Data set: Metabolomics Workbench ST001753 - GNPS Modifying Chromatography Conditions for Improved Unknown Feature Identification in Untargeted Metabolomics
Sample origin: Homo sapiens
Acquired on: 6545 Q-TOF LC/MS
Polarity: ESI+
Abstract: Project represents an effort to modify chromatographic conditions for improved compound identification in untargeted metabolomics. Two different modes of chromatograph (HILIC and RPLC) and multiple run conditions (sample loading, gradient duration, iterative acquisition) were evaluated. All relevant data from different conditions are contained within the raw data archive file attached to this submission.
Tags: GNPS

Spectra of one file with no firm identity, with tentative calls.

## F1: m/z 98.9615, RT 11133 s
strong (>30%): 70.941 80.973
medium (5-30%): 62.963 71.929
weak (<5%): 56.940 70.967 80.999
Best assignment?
Reads as inorganic or metal-containing ion. Confidence 0.80.

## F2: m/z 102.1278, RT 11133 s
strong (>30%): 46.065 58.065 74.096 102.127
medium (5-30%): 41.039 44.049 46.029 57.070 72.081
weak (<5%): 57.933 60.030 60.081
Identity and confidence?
[M+H]+ of C6H15N, probably Triethylamine, CCN(CC)CC. Class: Organonitrogen compounds. Confidence 0.80.
Ranked candidates for C6H15N [M+H]+: Triethylamine, CCN(CC)CC 80% | other 20%
Peaks: m/z 102.127 C6H16N+ (precursor) | m/z 74.096 C4H12N+ (C2H4 lost) | m/z 72.081 C4H10N+ (C2H6 lost) | m/z 58.065 C3H8N+ (C3H8 lost) | m/z 57.070 C4H9+ (C2H7N lost) | m/z 46.065 C2H8N+ (C4H8 lost) | m/z 44.049 C2H6N+ (C4H10 lost) | m/z 41.039 C3H5+ (C3H11N lost)

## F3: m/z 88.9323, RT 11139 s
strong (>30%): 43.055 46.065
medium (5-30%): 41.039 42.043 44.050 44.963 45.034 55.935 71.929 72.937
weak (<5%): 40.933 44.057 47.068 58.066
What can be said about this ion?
Probably not a sample metabolite as such: iron adduct ion, FeHO2+. Confidence 0.97.

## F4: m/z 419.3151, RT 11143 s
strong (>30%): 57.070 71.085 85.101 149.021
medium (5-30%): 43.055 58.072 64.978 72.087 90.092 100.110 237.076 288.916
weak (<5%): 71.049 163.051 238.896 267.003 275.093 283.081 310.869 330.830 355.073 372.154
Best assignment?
Tentative composition C26H43O4+. The call may need more than this one scan. Confidence 0.68.
Peaks: m/z 85.101 C6H13+ | m/z 71.085 C5H11+ | m/z 57.070 C4H9+ | m/z 43.055 C3H7+

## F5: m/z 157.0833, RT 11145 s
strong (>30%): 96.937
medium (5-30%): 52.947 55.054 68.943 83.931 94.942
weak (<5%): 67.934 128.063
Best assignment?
Reads as inorganic or metal-containing ion. Confidence 0.80.

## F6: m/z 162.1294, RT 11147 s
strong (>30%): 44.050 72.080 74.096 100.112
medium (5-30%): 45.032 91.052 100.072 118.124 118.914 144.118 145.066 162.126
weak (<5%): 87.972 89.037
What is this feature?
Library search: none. Formula: undetermined. Low-mass fragments fit 100.112 C6H14N+, 74.096 C4H12N+, 72.080 C4H10N+, 44.050 C2H6N+.

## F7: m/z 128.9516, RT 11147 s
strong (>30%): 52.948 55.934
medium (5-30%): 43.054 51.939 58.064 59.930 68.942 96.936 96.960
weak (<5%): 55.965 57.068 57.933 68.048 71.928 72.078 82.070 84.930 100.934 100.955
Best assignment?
Reads as inorganic or metal-containing ion. Confidence 0.80.

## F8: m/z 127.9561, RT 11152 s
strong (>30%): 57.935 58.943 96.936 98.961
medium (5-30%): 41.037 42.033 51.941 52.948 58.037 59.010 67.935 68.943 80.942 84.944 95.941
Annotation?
Reads as inorganic or metal-containing ion. Confidence 0.80.

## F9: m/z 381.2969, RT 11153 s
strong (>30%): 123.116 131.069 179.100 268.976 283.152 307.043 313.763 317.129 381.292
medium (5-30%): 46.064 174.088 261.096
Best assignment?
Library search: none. Formula: undetermined. Low-mass fragments fit 123.116 C9H15+, 46.064 C2H8N+.

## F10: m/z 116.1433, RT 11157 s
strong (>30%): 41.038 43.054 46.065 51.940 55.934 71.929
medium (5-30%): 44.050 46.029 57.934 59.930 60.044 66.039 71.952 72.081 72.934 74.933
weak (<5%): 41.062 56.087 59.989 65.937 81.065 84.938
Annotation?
C7H18N+; most likely C7H17N as [M+H]+. No structure assigned. Some main peaks are unassigned, so the spectrum may be mixed.

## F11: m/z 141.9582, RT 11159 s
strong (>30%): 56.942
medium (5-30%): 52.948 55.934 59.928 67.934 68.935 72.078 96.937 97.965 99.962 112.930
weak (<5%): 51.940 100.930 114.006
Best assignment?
Reads as inorganic or metal-containing ion. Confidence 0.80.

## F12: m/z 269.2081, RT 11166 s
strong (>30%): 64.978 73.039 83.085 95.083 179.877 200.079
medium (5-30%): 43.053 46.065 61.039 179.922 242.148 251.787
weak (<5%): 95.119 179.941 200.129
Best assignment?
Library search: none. Formula: undetermined. Low-mass fragments fit 46.065 C2H8N+, 43.053 C3H7+.

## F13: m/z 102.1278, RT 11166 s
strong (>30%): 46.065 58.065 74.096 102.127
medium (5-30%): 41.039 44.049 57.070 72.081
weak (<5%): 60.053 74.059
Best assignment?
[M+H]+ of C6H15N, probably Triethylamine, CCN(CC)CC. Class: Organonitrogen compounds. Confidence 0.80.
Ranked candidates for C6H15N [M+H]+: Triethylamine, CCN(CC)CC 80% | other 20%
Peaks: m/z 102.127 C6H16N+ (precursor) | m/z 74.096 C4H12N+ (C2H4 lost) | m/z 72.081 C4H10N+ (C2H6 lost) | m/z 58.065 C3H8N+ (C3H8 lost) | m/z 57.070 C4H9+ (C2H7N lost) | m/z 46.065 C2H8N+ (C4H8 lost) | m/z 44.049 C2H6N+ (C4H10 lost) | m/z 41.039 C3H5+ (C3H11N lost)

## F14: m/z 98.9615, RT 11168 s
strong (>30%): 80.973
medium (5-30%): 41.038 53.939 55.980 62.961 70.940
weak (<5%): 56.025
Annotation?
Reads as inorganic or metal-containing ion. Confidence 0.80.

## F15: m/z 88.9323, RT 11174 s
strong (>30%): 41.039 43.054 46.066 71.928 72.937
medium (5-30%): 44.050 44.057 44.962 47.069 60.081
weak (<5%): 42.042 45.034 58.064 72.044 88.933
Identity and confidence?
Probably not a sample metabolite as such: iron adduct ion, FeHO2+. Confidence 0.97.

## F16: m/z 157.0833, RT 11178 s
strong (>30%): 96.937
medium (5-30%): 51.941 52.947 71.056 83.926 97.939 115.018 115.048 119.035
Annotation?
Reads as inorganic or metal-containing ion. Confidence 0.80.

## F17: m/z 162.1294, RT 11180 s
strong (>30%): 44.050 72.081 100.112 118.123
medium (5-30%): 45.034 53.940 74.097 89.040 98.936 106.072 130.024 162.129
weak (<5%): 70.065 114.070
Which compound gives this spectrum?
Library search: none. Formula: undetermined. Low-mass fragments fit 100.112 C6H14N+, 72.081 C4H10N+, 44.050 C2H6N+.

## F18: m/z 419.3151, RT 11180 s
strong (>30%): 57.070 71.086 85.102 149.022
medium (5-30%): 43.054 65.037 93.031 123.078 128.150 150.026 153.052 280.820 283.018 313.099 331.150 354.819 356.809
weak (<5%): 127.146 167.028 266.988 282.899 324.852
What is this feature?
Tentative composition C26H43O4+. The call may need more than this one scan. Confidence 0.73.
Peaks: m/z 149.022 C8H5O3+ | m/z 85.102 C6H13+ | m/z 71.086 C5H11+ | m/z 57.070 C4H9+ | m/z 43.054 C3H7+

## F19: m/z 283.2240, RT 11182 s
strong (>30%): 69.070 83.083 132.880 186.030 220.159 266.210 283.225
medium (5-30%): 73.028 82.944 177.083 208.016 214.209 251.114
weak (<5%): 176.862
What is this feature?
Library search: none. Formula: undetermined. Low-mass fragments fit 73.028 C3H5O2+, 69.070 C5H9+.

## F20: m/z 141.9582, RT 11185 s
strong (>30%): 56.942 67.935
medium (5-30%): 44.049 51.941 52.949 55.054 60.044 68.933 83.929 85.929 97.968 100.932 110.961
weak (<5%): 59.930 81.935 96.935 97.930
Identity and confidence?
Reads as inorganic or metal-containing ion. Confidence 0.80.

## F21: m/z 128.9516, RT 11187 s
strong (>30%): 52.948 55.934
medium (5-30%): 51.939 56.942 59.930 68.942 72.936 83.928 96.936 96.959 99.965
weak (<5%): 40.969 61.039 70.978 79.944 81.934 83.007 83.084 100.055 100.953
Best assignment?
Reads as inorganic or metal-containing ion. Confidence 0.80.

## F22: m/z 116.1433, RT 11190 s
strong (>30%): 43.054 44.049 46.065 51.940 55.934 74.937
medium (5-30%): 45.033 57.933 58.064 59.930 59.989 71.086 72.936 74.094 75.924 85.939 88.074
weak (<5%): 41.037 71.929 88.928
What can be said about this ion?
C7H18N+; most likely C7H17N as [M+H]+. No structure assigned. Some main peaks are unassigned, so the spectrum may be mixed.
